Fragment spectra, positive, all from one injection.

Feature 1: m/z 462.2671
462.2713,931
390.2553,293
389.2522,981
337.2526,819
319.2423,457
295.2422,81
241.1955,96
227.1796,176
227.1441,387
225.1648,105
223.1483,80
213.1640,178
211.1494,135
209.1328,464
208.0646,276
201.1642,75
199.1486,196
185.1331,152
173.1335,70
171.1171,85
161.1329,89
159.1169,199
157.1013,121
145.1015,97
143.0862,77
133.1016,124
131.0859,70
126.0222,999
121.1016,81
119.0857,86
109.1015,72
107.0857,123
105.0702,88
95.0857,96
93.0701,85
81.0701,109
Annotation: Formula candidates: C26H40NO4S+ 0.87. Under C26H40NO4S+: assigned ions: 389.2522 C24H37O2S+, 337.2526 C24H33O+, 319.2423 C24H31+, 295.2422 C22H31+, 241.1955 C18H25+, 227.1796 C17H23+, 227.1441 C16H19O+, 225.1648 C17H21+, 223.1483 C17H19+, 213.1640 C16H21+, 211.1494 C16H19+, 209.1328 C16H17+, 208.0646 C7H14NO4S+, 201.1642 C15H21+, 199.1486 C15H19+, 185.1331 C14H17+, 173.1335 C13H17+, 171.1171 C13H15+, 161.1329 C12H17+, 159.1169 C12H15+, 157.1013 C12H13+, 145.1015 C11H13+, 143.0862 C11H11+, 133.1016 C10H13+, 131.0859 C10H11+, 126.0222 C2H8NO3S+, 121.1016 C9H13+, 119.0857 C9H11+, 109.1015 C8H13+, 107.0857 C8H11+, 105.0702 C8H9+, 95.0857 C7H11+, 93.0701 C7H9+, 81.0701 C6H9+. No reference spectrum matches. Elutes at 252 s.

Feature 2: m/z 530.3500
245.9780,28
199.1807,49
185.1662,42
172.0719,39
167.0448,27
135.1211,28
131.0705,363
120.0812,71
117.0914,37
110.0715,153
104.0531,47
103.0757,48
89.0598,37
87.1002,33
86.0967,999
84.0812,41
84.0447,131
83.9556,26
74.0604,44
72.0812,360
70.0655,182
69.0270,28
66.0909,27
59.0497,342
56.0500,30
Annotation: Fragments with one fitting formula: 131.0705 C6H11O3+, 120.0812 C8H10N+, 110.0715 C5H8N3+, 86.0967 C5H12N+, 84.0447 C4H6NO+, 72.0812 C4H10N+, 70.0655 C4H8N+, 59.0497 C3H7O+. Often a marker: 110.0715 (histidine immonium), 86.0967 (leucine or isoleucine immonium), 70.0655 (proline immonium); isomers are possible. Formula: undetermined. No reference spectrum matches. Elutes at 248 s.

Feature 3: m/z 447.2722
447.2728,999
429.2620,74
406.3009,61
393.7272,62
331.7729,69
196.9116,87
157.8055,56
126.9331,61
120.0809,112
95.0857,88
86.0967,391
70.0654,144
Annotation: Neutral losses: H2O to 429.2620. Fragments with one fitting formula: 120.0809 C8H10N+, 95.0857 C7H11+, 86.0967 C5H12N+, 70.0654 C4H8N+. Often a marker: 120.0809 (phenylalanine immonium), 86.0967 (leucine or isoleucine immonium), 70.0654 (proline immonium); isomers are possible. Formula candidates: C21H39N2O8+ 0.16. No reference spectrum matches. Elutes at 250 s.

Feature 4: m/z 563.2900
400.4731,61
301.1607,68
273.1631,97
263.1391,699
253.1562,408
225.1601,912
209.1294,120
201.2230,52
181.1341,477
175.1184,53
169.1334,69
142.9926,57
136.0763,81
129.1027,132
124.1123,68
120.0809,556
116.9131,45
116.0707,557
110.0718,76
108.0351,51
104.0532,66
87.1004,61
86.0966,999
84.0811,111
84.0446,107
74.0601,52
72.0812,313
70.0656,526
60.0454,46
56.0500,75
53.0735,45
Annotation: Ion C28H43N4O6S+, likely [M+H]+ of C28H42N4O6S; structure open. Elutes at 252 s.
Peak formulas, by exact mass: 273.1631 = C13H25N2O2S+; 263.1391 = C14H19N2O3+; 253.1562 = C13H21N2O3+; 225.1601 = C12H21N2O2+; 209.1294 = C11H17N2O2+; 181.1341 = C10H17N2O+; 175.1184 = C6H15N4O2+; 169.1334 = C9H17N2O+; 136.0763 = C8H10NO+; 129.1027 = C6H13N2O+; 124.1123 = C8H14N+; 120.0809 = C8H10N+; 116.0707 = C5H10NO2+; 110.0718 = C5H8N3+; 104.0532 = C4H10NS+; 86.0966 = C5H12N+; 84.0811 = C5H10N+; 84.0446 = C4H6NO+; 74.0601 = C3H8NO+; 72.0812 = C4H10N+; 70.0656 = C4H8N+; 60.0454 = C2H6NO+; 56.0500 = C3H6N+

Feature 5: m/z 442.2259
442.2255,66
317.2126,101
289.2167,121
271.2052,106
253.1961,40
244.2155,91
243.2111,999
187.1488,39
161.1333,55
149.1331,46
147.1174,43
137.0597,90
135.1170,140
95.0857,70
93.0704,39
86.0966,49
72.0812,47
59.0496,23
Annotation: Ion formula probably C22H36NO6S+. Elutes at 253 s.
Peak formulas, by exact mass: 442.2255 = precursor; 317.2126 = C20H29O3+; 289.2167 = C19H29O2+; 271.2052 = C19H27O+; 243.2111 = C18H27+; 161.1333 = C12H17+; 149.1331 = C11H17+; 147.1174 = C11H15+; 137.0597 = C8H9O2+; 135.1170 = C10H15+; 95.0857 = C7H11+; 86.0966 = C5H12N+; 72.0812 = C4H10N+

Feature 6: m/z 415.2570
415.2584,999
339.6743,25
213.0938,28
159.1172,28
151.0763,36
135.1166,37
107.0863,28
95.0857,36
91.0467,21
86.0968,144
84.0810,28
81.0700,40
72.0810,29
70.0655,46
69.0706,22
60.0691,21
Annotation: Fragments with one fitting formula: 159.1172 C12H15+, 151.0763 C9H11O2+, 135.1166 C10H15+, 107.0863 C8H11+, 95.0857 C7H11+, 86.0968 C5H12N+, 84.0810 C5H10N+, 81.0700 C6H9+, 72.0810 C4H10N+, 70.0655 C4H8N+, 69.0706 C5H9+. Often a marker: 86.0968 (leucine or isoleucine immonium), 84.0810 (lysine or pipecolate immonium), 70.0655 (proline immonium); isomers are possible. Formula candidates: C22H36N2NaO4+ 0.15. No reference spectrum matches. Elutes at 249 s.

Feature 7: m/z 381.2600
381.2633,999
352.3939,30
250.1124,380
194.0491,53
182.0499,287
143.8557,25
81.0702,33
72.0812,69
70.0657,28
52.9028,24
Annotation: Ion formula probably C20H38NaO5+. This scan alone may not settle the call. Elutes at 254 s.

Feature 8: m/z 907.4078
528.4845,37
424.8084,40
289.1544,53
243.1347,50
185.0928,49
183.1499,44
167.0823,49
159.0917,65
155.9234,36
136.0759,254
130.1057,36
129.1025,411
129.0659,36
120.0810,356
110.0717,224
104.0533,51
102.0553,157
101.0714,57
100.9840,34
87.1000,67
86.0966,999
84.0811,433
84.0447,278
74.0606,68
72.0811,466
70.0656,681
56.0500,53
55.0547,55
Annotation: Fragments with one fitting formula: 159.0917 C10H11N2+, 136.0759 C8H10NO+, 129.1025 C6H13N2O+, 120.0810 C8H10N+, 110.0717 C5H8N3+, 102.0553 C4H8NO2+, 101.0714 C4H9N2O+, 86.0966 C5H12N+, 84.0811 C5H10N+, 84.0447 C4H6NO+, 74.0606 C3H8NO+, 72.0811 C4H10N+, 70.0656 C4H8N+, 56.0500 C3H6N+, 55.0547 C4H7+. Often a marker: 136.0759 (tyrosine immonium), 120.0810 (phenylalanine immonium), 110.0717 (histidine immonium); isomers are possible. Formula: undetermined. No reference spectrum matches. Elutes at 252 s.

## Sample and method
Organism: Mus musculus
Mass spectrometer: Q Exactive
Material: caecum
Extract: methanol-water (1:1)
Method: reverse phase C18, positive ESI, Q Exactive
Data set: ABX 3D Mouse Plates 1-16
